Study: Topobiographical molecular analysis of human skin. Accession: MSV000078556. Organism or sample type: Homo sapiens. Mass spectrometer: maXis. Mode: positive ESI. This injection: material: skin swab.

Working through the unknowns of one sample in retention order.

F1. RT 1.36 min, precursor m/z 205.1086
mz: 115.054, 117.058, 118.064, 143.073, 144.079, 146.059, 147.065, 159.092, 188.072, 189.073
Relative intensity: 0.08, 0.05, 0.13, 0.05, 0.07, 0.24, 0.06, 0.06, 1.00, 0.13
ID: Reads as calcium adduct ion (CaC6H19N3O2+). A better scan would help confirm this. Estimated probability 0.62.

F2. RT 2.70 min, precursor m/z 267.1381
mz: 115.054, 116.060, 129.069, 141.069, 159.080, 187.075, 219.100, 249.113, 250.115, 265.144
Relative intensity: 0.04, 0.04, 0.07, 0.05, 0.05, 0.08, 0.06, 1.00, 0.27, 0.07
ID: Reads as metal adduct ion. Estimated probability 0.64.

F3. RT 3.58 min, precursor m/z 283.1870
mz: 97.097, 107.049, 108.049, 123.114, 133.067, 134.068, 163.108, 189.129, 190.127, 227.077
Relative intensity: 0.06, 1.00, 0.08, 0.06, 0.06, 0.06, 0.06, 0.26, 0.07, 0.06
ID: Tentative composition C16H27O4+. A better scan would help confirm this. Estimated probability 0.57.
Fragment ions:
- 107.049 C7H7O+

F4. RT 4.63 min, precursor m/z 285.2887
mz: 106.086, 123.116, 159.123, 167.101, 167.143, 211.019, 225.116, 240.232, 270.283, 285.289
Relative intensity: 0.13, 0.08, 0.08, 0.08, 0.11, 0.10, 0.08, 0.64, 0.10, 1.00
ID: Tentative composition C17H37N2O+. A better scan would help confirm this.

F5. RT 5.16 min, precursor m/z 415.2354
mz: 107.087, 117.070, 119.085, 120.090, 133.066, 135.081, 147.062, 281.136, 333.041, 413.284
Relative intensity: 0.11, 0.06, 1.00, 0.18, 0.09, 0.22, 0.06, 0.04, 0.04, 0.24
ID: Tentative composition C27H31N2O2+. A better scan would help confirm this. Estimated probability 0.68.
Fragment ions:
- 135.081 C9H11O+
- 119.085 C9H11+
- 117.070 C9H9+

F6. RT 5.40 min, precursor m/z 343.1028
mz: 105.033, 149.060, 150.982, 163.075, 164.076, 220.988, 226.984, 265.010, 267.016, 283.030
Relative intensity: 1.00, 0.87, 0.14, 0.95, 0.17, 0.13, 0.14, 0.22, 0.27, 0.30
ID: Reads as calcium adduct ion (CaC18H23O2S+). Estimated probability 0.55.

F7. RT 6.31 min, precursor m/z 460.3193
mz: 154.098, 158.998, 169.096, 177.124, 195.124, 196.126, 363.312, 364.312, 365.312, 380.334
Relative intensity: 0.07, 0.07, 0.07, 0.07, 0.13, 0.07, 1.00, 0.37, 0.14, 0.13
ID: Tentative composition C22H47NNaO7+. This ion alone may not settle the call. Estimated probability 0.89.
Fragment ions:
- 363.312 C20H43O5+ loss of C2H4NNaO2

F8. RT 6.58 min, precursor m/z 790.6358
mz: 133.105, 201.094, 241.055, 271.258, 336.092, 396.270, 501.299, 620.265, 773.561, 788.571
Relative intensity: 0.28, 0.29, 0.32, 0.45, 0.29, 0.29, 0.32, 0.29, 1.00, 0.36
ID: Tentative composition C44H89NO8P+. A better scan would help confirm this.

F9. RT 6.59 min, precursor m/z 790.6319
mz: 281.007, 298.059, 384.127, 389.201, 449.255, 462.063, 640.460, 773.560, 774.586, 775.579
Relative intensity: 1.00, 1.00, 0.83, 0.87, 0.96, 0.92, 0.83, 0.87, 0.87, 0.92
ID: The ion is C44H89NO8P+.

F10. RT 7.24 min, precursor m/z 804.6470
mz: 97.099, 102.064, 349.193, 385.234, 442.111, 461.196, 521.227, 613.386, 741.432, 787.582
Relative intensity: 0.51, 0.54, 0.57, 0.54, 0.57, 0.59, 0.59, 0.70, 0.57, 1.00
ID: Tentative composition C45H91NO8P+.

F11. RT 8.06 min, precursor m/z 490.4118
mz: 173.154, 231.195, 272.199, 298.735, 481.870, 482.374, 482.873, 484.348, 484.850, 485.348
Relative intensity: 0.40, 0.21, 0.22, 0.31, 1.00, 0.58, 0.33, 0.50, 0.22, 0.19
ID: Tentative composition C27H56NO6+. A better scan would help confirm this. Much of the strong signal is not assigned to this ion.

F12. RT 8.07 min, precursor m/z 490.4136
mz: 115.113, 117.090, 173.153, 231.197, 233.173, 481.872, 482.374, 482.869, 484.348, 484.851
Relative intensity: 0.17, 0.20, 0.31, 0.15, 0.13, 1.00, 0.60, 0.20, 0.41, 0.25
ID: Tentative composition C27H56NO6+. A better scan would help confirm this. Much of the strong signal is not assigned to this ion.

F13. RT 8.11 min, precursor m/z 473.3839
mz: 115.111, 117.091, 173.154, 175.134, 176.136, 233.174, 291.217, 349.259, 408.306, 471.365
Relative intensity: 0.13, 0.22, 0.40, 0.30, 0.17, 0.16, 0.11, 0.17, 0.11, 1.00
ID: Tentative composition C27H53O6+. Estimated probability 0.51.
Fragment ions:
- 349.259 C18H37O6+
- 291.217 C15H31O5+
- 233.174 C12H25O4+
- 175.134 C9H19O3+
- 173.154 C10H21O2+
- 117.091 C6H13O2+
- 115.111 C7H15O+

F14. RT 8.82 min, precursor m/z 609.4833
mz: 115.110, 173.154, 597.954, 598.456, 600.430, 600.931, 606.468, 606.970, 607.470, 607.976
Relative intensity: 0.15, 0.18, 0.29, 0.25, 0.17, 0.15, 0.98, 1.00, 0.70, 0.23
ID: Tentative composition C35H65N2O6+. This ion alone may not settle the call.

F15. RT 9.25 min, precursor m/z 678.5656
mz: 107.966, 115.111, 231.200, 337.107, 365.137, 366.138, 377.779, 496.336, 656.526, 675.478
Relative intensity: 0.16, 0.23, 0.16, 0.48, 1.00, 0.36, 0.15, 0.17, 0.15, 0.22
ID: Tentative composition C41H76NO6+.

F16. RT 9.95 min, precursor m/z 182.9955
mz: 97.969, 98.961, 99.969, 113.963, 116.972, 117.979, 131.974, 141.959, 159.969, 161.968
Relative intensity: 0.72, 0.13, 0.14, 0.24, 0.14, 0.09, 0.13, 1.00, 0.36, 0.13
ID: Reads as inorganic or metal-containing ion. Estimated probability 0.80.

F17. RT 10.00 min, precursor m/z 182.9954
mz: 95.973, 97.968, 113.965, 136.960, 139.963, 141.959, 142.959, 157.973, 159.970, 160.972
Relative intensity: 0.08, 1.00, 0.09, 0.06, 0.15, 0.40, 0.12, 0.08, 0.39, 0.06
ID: Reads as inorganic or metal-containing ion. Estimated probability 0.80.
